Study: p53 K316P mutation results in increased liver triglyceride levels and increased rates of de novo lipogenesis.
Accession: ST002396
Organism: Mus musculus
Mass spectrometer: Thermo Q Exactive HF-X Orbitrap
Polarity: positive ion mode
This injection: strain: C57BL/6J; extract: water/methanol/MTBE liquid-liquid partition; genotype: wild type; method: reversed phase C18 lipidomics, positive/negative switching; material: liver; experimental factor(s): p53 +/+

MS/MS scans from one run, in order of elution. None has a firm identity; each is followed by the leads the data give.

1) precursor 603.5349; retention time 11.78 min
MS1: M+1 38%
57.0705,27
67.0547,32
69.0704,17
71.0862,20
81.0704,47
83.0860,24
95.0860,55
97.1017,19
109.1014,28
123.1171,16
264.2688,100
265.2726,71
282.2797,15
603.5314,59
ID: Fragments with one fitting formula: 123.1171 C9H15+, 109.1014 C8H13+, 97.1017 C7H13+, 95.0860 C7H11+, 83.0860 C6H11+, 81.0704 C6H9+, 71.0862 C5H11+, 69.0704 C5H9+, 67.0547 C5H7+, 57.0705 C4H9+. No formula scored well. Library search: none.

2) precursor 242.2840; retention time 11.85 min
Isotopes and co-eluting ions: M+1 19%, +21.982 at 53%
142.1590,3 <C9H20N+>
184.2056,1
186.2217,2 <C12H28N+ (C4H8 lost)>
242.2841,100 <C16H36N+ (precursor)>
ID: [M]+ of C16H36N; probably Tetrabutylammonium, CCCC[N+](CCCC)(CCCC)CCCC or a near isomer. Likely class: Organonitrogen compounds. Confidence 0.88.
Chance of each structure for C16H36N [M]+: Tetrabutylammonium, CCCC[N+](CCCC)(CCCC)CCCC, p=0.48; other, p=0.52

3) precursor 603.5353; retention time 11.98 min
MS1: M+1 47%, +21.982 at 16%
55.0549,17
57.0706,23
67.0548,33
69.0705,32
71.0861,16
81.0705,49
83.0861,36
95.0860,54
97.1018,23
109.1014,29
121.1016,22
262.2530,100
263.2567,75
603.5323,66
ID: Fragments with one fitting formula: 121.1016 C9H13+, 109.1014 C8H13+, 97.1018 C7H13+, 95.0860 C7H11+, 83.0861 C6H11+, 81.0705 C6H9+, 71.0861 C5H11+, 69.0705 C5H9+, 67.0548 C5H7+, 57.0706 C4H9+, 55.0549 C4H7+. No formula scored well. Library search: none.

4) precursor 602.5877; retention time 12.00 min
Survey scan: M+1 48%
67.0550,5 <C5H7+>
69.0706,4
81.0704,7 <C6H9+>
83.0861,3
93.0703,2
95.0860,7 <C7H11+>
97.1018,2
109.1016,3
135.1170,3
250.2527,10
262.2529,100 <C18H32N+>
264.2681,8
280.2634,16 <C18H34NO+>
340.3572,3
ID: A weak lead: Cer 40:2;O2, C40H77NO3, [M+H-H2O]+. Confidence 0.62.

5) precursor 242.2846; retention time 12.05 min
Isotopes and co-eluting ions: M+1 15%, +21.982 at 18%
142.1592,3 <C9H20N+>
184.2060,1 <C12H26N+ (C4H10 lost)>
186.2217,2 <C12H28N+ (C4H8 lost)>
214.7711,1
242.2845,100 <C16H36N+ (precursor)>
ID: [M]+ of C16H36N; probably Tetrabutylammonium, CCCC[N+](CCCC)(CCCC)CCCC or a near isomer. Likely class: Organonitrogen compounds. Confidence 0.88.
Chance of each structure for C16H36N [M]+: Tetrabutylammonium, CCCC[N+](CCCC)(CCCC)CCCC, p=0.47; other, p=0.53

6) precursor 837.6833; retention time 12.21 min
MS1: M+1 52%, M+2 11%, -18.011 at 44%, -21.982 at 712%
60.9947,2
71.0735,3
86.0969,27 <C5H12N+>
121.1019,2
146.9818,22 <C2H5NaO4P+>
184.0736,8
281.6988,1
392.3887,2
614.6227,3
632.6308,2
653.6099,2
654.6163,100 <C42H81NNaO2+>
778.6086,56 <C44H86NNaO6P+ (C3H9N lost)>
778.7728,3
ID: Probably SM 42:1;O2, C47H95N2O6P, as [M+Na]+. Confidence 0.84.

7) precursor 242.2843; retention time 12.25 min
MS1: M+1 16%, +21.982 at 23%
142.1590,3 <C9H20N+>
184.2060,1 <C12H26N+ (C4H10 lost)>
186.2214,2 <C12H28N+ (C4H8 lost)>
242.2841,100 <C16H36N+ (precursor)>
ID: [M]+ of C16H36N; probably Tetrabutylammonium, CCCC[N+](CCCC)(CCCC)CCCC or a near isomer. Likely class: Organonitrogen compounds. Confidence 0.88.
Chance of each structure for C16H36N [M]+: Tetrabutylammonium, CCCC[N+](CCCC)(CCCC)CCCC, p=0.48; other, p=0.52

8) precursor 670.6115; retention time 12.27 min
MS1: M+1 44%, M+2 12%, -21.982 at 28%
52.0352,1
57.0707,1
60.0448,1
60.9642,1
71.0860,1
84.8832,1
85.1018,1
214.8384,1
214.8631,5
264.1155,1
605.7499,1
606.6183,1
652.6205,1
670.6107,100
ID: The ion is C42H81NNaO3+. This ion alone may not settle the call.

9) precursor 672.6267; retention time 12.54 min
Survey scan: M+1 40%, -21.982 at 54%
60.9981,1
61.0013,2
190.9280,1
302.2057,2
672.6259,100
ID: The ion is C42H83NNaO3+. This ion alone may not settle the call.

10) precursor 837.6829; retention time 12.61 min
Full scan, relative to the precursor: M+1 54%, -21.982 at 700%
60.9979,4
71.0736,2
71.0863,2
81.0706,4 <C6H9+>
83.0858,2
86.0970,26 <C5H12N+>
121.1014,2
146.9819,22 <C2H5NaO4P+>
184.0737,7
593.1285,2
614.6190,3
654.6165,100 <C42H81NNaO2+>
778.6075,55
837.6894,30 <C47H95N2NaO6P+ (precursor)>
ID: Probably SM 42:1;O2, C47H95N2O6P, as [M+Na]+. Confidence 0.84.

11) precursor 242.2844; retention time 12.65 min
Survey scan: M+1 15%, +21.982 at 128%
142.1593,3 <C9H20N+>
184.2060,1 <C12H26N+ (C4H10 lost)>
186.2217,2 <C12H28N+ (C4H8 lost)>
242.2845,100 <C16H36N+ (precursor)>
ID: [M]+ of C16H36N; probably Tetrabutylammonium, CCCC[N+](CCCC)(CCCC)CCCC or a near isomer. Likely class: Organonitrogen compounds. Confidence 0.88.
Chance of each structure for C16H36N [M]+: Tetrabutylammonium, CCCC[N+](CCCC)(CCCC)CCCC, p=0.48; other, p=0.52

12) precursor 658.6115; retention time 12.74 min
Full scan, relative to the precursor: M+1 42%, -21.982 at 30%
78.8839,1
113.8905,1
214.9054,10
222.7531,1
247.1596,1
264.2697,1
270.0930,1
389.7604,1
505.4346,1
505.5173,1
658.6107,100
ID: Likely inorganic or metal-containing ion. Confidence 0.65.

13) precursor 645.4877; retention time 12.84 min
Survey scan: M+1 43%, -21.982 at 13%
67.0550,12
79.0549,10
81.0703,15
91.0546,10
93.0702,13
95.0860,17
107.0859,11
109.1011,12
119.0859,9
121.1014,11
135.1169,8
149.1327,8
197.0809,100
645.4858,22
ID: Tentative formulas, best first: C43H65O4+ (score 0.75, explains 93%). Top candidate: [M+H]+ of C43H64O4. If C43H65O4+: fragments: 197.0809 C10H13O4+, 149.1327 C11H17+, 135.1169 C10H15+, 121.1014 C9H13+, 119.0859 C9H11+, 109.1011 C8H13+, 107.0859 C8H11+, 95.0860 C7H11+, 93.0702 C7H9+, 91.0546 C7H7+, 81.0703 C6H9+, 79.0549 C6H7+, 67.0550 C5H7+. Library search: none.

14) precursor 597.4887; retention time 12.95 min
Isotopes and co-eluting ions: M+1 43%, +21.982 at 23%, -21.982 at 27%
67.0549,80 <C5H7+>
69.0705,28 <C5H9+>
79.0549,43 <C6H7+>
81.0705,100 <C6H9+>
91.0549,21 <C7H7+>
93.0704,67 <C7H9+>
95.0861,90 <C7H11+>
107.0861,42 <C8H11+>
109.1017,41 <C8H13+>
121.1015,49 <C9H13+>
123.1171,23 <C9H15+>
133.1014,24 <C10H13+>
135.1171,29 <C10H15+>
597.4883,77 <C39H65O4+ (precursor)>
ID: Tentative composition C39H65O4+.

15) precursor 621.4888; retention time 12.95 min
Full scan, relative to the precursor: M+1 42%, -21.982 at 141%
67.0550,95 <C5H7+>
79.0549,56 <C6H7+>
81.0705,100 <C6H9+>
91.0548,65 <C7H7+>
93.0705,61 <C7H9+>
95.0861,93 <C7H11+>
105.0704,42 <C8H9+>
107.0859,44 <C8H11+>
109.1016,42 <C8H13+>
119.0858,43 <C9H11+>
131.0858,39 <C10H11+>
133.1015,38 <C10H13+>
337.2737,52 <C21H37O3+>
621.4866,41 <C41H65O4+ (precursor)>
ID: Tentative composition C41H65O4+.

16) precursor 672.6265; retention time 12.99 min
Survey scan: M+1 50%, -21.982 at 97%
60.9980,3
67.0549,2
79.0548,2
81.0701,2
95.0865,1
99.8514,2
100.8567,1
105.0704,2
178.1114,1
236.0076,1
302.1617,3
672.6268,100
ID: The ion is C42H83NNaO3+. This ion alone may not settle the call.

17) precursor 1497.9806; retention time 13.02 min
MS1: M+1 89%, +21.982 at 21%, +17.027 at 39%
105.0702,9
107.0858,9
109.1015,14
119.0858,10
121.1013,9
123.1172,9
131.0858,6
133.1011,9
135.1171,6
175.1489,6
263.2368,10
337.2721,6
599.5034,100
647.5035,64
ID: The ion is C85H143O17P2+. Some main peaks are unassigned, so the spectrum may be mixed.

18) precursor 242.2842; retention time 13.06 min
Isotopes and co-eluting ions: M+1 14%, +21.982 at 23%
142.1590,3 <C9H20N+>
184.2056,1
186.2214,2 <C12H28N+ (C4H8 lost)>
242.2842,100 <C16H36N+ (precursor)>
ID: [M]+ of C16H36N, probably Tetrabutylammonium, CCCC[N+](CCCC)(CCCC)CCCC. Likely class: Organonitrogen compounds. A better scan would help confirm this. Confidence 0.84.
Chance of each structure for C16H36N [M]+: Tetrabutylammonium, CCCC[N+](CCCC)(CCCC)CCCC, p=0.84; other, p=0.16

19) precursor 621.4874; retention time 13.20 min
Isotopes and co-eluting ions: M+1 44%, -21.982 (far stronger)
67.0549,82 <C5H7+>
79.0548,56 <C6H7+>
81.0704,100 <C6H9+>
91.0547,52 <C7H7+>
93.0704,64 <C7H9+>
95.0860,83 <C7H11+>
105.0703,37 <C8H9+>
107.0857,38 <C8H11+>
109.1015,37 <C8H13+>
119.0857,44 <C9H11+>
121.1014,40 <C9H13+>
131.0858,33 <C10H11+>
337.2738,44 <C21H37O3+>
621.4876,51 <C41H65O4+ (precursor)>
ID: Tentative composition C41H65O4+.

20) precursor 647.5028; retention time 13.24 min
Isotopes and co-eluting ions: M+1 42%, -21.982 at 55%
67.0548,100 <C5H7+>
79.0548,63 <C6H7+>
81.0704,99 <C6H9+>
91.0546,67 <C7H7+>
93.0703,69 <C7H9+>
95.0859,70 <C7H11+>
105.0703,35 <C8H9+>
107.0859,35 <C8H11+>
109.1015,33 <C8H13+>
117.0702,31 <C9H9+>
119.0858,38 <C9H11+>
121.1013,32 <C9H13+>
131.0857,37 <C10H11+>
647.5040,51 <C43H67O4+ (precursor)>
ID: Likely formula C43H68O5 ([M+H-H2O]+, ion C43H67O4+). Confidence 0.88.

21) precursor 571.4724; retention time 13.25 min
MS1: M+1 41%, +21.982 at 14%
67.0548,73 <C5H7+>
69.0705,32 <C5H9+>
79.0548,27 <C6H7+>
81.0704,100 <C6H9+>
83.0861,29 <C6H11+>
91.0548,20 <C7H7+>
93.0704,34 <C7H9+>
95.0859,68 <C7H11+>
107.0857,20 <C8H11+>
109.1014,32 <C8H13+>
121.1014,28 <C9H13+>
123.1168,29 <C9H15+>
135.1169,21 <C10H15+>
571.4711,79 <C37H63O4+ (precursor)>
ID: Tentative composition C37H63O4+. Confidence 0.73.

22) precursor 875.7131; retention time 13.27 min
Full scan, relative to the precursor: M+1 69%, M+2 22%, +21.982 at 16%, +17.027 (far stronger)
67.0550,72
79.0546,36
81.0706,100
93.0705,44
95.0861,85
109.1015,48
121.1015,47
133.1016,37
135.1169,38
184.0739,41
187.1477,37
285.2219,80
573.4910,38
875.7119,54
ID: Fragments with one fitting formula: 135.1169 C10H15+, 133.1016 C10H13+, 121.1015 C9H13+, 109.1015 C8H13+, 95.0861 C7H11+, 93.0705 C7H9+, 81.0706 C6H9+, 79.0546 C6H7+, 67.0550 C5H7+. No formula scored well. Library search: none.

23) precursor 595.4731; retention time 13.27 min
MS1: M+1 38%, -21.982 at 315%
67.0550,73 <C5H7+>
69.0707,38 <C5H9+>
79.0549,50 <C6H7+>
81.0705,100 <C6H9+>
83.0862,34 <C6H11+>
91.0549,54 <C7H7+>
93.0704,59 <C7H9+>
95.0862,81 <C7H11+>
105.0705,40 <C8H9+>
107.0860,38 <C8H11+>
119.0860,45 <C9H11+>
121.1016,44 <C9H13+>
311.2586,33 <C19H35O3+>
595.4736,60 <C39H63O4+ (precursor)>
ID: Tentative composition C39H63O4+.

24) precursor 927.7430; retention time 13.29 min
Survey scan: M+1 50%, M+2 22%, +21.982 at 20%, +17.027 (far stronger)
67.0549,64 <C5H7+>
79.0548,33 <C6H7+>
81.0704,87 <C6H9+>
91.0547,35 <C7H7+>
93.0704,51 <C7H9+>
95.0859,83 <C7H11+>
107.0859,36 <C8H11+>
109.1015,37 <C8H13+>
121.1014,51 <C9H13+>
133.1014,34 <C10H13+>
135.1165,33 <C10H15+>
313.2525,70
597.4852,36
927.7421,100 <C61H99O6+ (precursor)>
ID: Tentative composition C61H99O6+.

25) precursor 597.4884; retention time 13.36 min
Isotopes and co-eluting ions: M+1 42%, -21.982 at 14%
67.0550,84 <C5H7+>
69.0705,29 <C5H9+>
79.0549,47 <C6H7+>
81.0705,100 <C6H9+>
91.0549,25 <C7H7+>
93.0704,63 <C7H9+>
95.0861,93 <C7H11+>
107.0861,43 <C8H11+>
109.1015,45 <C8H13+>
121.1016,46 <C9H13+>
123.1172,25 <C9H15+>
133.1015,25 <C10H13+>
135.1171,32 <C10H15+>
597.4886,85 <C39H65O4+ (precursor)>
ID: Tentative composition C39H65O4+.

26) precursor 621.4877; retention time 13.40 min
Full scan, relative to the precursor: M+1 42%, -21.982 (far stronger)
67.0548,90 <C5H7+>
69.0704,49 <C5H9+>
79.0548,64 <C6H7+>
81.0704,100 <C6H9+>
83.0859,44 <C6H11+>
91.0547,63 <C7H7+>
93.0703,63 <C7H9+>
95.0859,74 <C7H11+>
105.0703,40 <C8H9+>
107.0859,44 <C8H11+>
119.0857,44 <C9H11+>
121.1013,49 <C9H13+>
131.0854,42 <C10H11+>
621.4877,81 <C41H65O4+ (precursor)>
ID: Tentative composition C41H65O4+.

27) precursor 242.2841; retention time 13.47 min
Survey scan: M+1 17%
142.1591,3 <C9H20N+>
184.2065,1 <C12H26N+ (C4H10 lost)>
186.2217,2 <C12H28N+ (C4H8 lost)>
242.2841,100 <C16H36N+ (precursor)>
ID: [M]+ of C16H36N; probably Tetrabutylammonium, CCCC[N+](CCCC)(CCCC)CCCC or a near isomer. Likely class: Organonitrogen compounds. Confidence 0.88.
Chance of each structure for C16H36N [M]+: Tetrabutylammonium, CCCC[N+](CCCC)(CCCC)CCCC, p=0.48; other, p=0.52

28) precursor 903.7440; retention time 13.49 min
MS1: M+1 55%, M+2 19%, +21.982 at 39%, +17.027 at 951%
67.0549,71 <C5H7+>
69.0704,32 <C5H9+>
79.0546,33 <C6H7+>
81.0703,97 <C6H9+>
93.0705,45 <C7H9+>
95.0859,91 <C7H11+>
107.0862,41 <C8H11+>
109.1016,47 <C8H13+>
121.1013,43 <C9H13+>
133.1010,32 <C10H13+>
175.1480,35 <C13H19+>
287.2367,58
623.5053,52 <C41H67O4+>
903.7431,100 <C59H99O6+ (precursor)>
ID: Tentative composition C59H99O6+.

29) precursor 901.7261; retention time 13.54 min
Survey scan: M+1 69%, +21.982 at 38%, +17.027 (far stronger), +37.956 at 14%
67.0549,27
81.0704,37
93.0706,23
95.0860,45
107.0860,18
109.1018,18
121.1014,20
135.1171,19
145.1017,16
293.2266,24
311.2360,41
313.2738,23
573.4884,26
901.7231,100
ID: Fragments with one fitting formula: 145.1017 C11H13+, 135.1171 C10H15+, 121.1014 C9H13+, 109.1018 C8H13+, 107.0860 C8H11+, 95.0860 C7H11+, 93.0706 C7H9+, 81.0704 C6H9+, 67.0549 C5H7+. No formula scored well. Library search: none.
